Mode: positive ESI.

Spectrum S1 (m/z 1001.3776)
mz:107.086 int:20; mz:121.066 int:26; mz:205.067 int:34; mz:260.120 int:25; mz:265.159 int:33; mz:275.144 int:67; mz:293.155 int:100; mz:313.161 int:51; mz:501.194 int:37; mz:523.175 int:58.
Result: Fragments with one fitting formula: 121.066 C8H9O+, 107.086 C8H11+.

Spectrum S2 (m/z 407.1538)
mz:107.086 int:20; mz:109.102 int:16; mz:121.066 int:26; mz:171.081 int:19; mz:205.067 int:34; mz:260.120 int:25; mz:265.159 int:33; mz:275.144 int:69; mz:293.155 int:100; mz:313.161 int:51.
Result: Candidate ion formulas, none certain: C24H24ClN2O2+ (score 0.59, explains 100%). If right, neutral C24H23ClN2O2, [M+H]+. Fragments with one fitting formula: 121.066 C8H9O+, 109.102 C8H13+, 107.086 C8H11+.

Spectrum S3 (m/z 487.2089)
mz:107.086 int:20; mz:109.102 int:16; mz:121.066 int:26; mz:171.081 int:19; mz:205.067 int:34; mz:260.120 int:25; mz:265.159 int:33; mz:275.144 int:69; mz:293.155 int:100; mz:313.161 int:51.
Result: Candidate ion formulas, none certain: C25H31N2O8+ (score 0.33, explains 96%). Fragments with one fitting formula: 121.066 C8H9O+, 109.102 C8H13+, 107.086 C8H11+.

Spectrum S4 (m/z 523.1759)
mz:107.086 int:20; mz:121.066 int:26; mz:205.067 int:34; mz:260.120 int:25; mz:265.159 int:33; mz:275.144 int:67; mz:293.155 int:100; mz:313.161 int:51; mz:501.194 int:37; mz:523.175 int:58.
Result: Tentatively Fluticasone propionate, CCC(=O)OC1(C(=O)SCF)C(C)CC2C3CC(F)C4=CC(=O)C=CC4(C)C3(F)C(O)CC21C (C25H31F3O5S, [M+Na]+). (p = 0.58).
Chance of each structure for C25H31F3O5S [M+Na]+: Fluticasone propionate, CCC(=O)OC1(C(=O)SCF)C(C)CC2C3CC(F)C4=CC(=O)C=CC4(C)C3(F)C(O)CC21C 58%; other 42%

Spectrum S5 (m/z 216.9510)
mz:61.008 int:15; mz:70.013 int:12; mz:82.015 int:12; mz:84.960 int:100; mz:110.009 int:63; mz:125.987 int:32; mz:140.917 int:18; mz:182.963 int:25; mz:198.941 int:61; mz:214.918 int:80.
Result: Likely inorganic or metal-containing ion. (p = 0.65).

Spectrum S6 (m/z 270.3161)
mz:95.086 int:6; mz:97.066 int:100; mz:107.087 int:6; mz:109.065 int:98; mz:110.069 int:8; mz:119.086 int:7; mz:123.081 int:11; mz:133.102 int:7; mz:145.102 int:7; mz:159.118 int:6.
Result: Tentative composition C18H40N+. Some main peaks are unassigned, so the spectrum may be mixed.

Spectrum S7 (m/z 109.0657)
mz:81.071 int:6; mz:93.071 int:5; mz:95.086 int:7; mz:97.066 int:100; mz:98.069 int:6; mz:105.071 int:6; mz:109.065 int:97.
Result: Tentative composition C7H9O+. This spectrum alone may not be enough to confirm it. (p = 0.81).

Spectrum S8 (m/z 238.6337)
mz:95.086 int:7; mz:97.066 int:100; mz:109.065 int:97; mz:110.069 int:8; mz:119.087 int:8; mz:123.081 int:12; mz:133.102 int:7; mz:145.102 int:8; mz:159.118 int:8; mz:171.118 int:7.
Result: Unassigned.

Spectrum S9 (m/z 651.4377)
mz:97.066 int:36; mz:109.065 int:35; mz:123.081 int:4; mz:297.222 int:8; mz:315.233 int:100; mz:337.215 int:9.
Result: Candidate ion formulas, none certain: C39H59N2O6+ (score 0.08, explains 94%). Fragments with one fitting formula: 109.065 C7H9O+, 97.066 C6H9O+.

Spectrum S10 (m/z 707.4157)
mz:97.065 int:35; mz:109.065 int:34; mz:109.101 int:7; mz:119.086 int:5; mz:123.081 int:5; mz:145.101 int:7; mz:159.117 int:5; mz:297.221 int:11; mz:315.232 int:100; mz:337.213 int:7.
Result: Candidate ion formulas, none certain: C40H60NaO9+ (score 0.17, explains 97%). Fragments with one fitting formula: 159.117 C12H15+, 145.101 C11H13+, 123.081 C8H11O+, 119.086 C9H11+, 109.101 C8H13+, 97.065 C6H9O+.

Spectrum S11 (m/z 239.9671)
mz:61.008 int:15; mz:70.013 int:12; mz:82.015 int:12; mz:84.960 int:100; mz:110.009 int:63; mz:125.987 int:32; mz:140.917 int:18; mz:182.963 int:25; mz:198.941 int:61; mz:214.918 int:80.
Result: Likely inorganic or metal-containing ion. (p = 0.65).

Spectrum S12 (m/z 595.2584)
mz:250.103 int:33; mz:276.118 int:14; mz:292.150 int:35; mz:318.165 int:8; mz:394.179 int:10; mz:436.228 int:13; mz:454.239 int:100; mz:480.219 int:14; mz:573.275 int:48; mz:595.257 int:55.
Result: Precursor loses C2H8NO4P to 454.239.

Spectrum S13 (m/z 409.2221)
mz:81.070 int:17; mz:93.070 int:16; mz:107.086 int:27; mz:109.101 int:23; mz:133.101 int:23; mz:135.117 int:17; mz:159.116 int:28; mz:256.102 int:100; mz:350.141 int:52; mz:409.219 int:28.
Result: Fragments with one fitting formula: 135.117 C10H15+, 133.101 C10H13+, 109.101 C8H13+, 107.086 C8H11+, 93.070 C7H9+, 81.070 C6H9+.

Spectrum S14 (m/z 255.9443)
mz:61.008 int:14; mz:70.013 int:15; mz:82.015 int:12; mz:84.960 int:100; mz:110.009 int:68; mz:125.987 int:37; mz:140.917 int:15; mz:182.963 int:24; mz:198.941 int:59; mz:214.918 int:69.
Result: Likely inorganic or metal-containing ion. (p = 0.65).

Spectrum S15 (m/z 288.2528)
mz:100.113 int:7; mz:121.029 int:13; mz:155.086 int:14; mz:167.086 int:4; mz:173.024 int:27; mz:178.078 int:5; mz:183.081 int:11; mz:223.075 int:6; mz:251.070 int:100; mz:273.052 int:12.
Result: Fragments with one fitting formula: 100.113 C6H14N+.
